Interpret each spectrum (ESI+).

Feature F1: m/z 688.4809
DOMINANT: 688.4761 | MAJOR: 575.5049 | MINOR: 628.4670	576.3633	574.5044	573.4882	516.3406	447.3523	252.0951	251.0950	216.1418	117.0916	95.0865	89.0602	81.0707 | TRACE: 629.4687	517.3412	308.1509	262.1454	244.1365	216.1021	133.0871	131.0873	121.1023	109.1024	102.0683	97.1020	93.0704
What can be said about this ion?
Fragments with one fitting formula: 117.0916 C6H13O2+, 97.1020 C7H13+, 93.0704 C7H9+, 89.0602 C4H9O2+, 81.0707 C6H9+. tR 370 s.

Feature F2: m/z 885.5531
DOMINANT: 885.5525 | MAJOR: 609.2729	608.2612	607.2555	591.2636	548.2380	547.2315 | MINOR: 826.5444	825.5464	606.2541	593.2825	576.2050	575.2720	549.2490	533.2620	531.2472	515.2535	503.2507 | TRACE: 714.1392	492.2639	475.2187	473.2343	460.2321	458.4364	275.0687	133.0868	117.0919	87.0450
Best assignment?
Likely formula C55H72N4O6 ([M+H]+, ion C55H73N4O6+). Class: Tetrapyrroles and derivatives. Confidence 0.80. tR 370 s.
Structure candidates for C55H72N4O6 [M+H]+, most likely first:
0.30 Pheophytin-b, C=Cc1c(C)c2cc3nc(c4c5[nH]c(cc6nc(cc1[nH]2)C(C=O)=C6CC)c(C)c5C(=O)C4C(=O)OC)C(CCC(=O)OCC=C(C)CCCC(C)CCCC(C)CCCC(C)C)C3C
0.10 C=CC1=C(C)c2cc3[nH]c(c4c5nc(cc6[nH]c(cc1n2)c(C=O)c6CC)C(C)=C5C(=O)C4C(=O)OC)C(CCC(=O)OCC=C(C)CCCC(C)CCCC(C)CCCC(C)C)C3C
0.04 C=CC1=C(CO)c2cc3[nH]c(cc4nc(c5c6[nH]c(cc1n2)c(C)c6C(O)=C5C(=O)OC)C(CCC(=O)OCC=C(C)CCCC(C)CCCC(C)CCCC(C)C)C4C)c(C)c3C=C
0.04 CCC1=C(C)c2cc3[nH]c(cc4nc(c5c6[nH]c(cc1n2)c(C)c6C(=O)C=5C(=O)OC)C(CCC(=O)OCC=C(C)CCCC(C)CCCC(C)CCCC(C)C)=C4C)c(C)c3=C(C)O
0.04 CCC1=C(C)c2cc3[nH]c(cc4nc(c5c6[nH]c(cc1n2)c(C)c6C(O)=C5C(=O)OC)C(CCC(=O)OCC=C(C)CCCC(C)CCCC(C)CCCC(C)C)=C4C)c(C)c3C(C)=O
0.48 other
Fragment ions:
885.5525 C55H73N4O6+ (precursor)
825.5464 C54H71N3O4+•
609.2729 C35H37N4O6+
608.2612 C35H36N4O6+•
607.2555 C35H35N4O6+
591.2636 C37H37NO6+•
549.2490 C33H33N4O4+
547.2315 C33H31N4O4+
533.2620 C31H37N2O6+
531.2472 C31H35N2O6+
515.2535 C31H35N2O5+
492.2639 C32H34N3O2+
475.2187 C35H27N2+
460.2321 C23H32N4O6+•
458.4364 C31H56NO+
117.0919 C6H13O2+
87.0450 C4H7O2+

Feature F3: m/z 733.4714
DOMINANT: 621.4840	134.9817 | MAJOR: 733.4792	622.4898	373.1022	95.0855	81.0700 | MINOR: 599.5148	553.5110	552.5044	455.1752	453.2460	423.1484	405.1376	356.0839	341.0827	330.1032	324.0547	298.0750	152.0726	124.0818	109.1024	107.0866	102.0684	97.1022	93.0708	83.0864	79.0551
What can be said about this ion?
Fragments with one fitting formula: 95.0855 C7H11+, 83.0864 C6H11+, 81.0700 C6H9+. tR 370 s.

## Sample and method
Source: Zea mays with Bacillus subtilis
Instrument: Q-Exactive
Study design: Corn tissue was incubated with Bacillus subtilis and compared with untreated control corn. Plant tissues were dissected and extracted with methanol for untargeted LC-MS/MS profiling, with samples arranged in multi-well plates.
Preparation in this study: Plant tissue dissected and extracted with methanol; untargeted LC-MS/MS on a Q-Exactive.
Extract: methanol
Material: corn plant tissue
Treatment: Bacillus subtilis inoculation
Project: Corn-Bacillus Interaction V
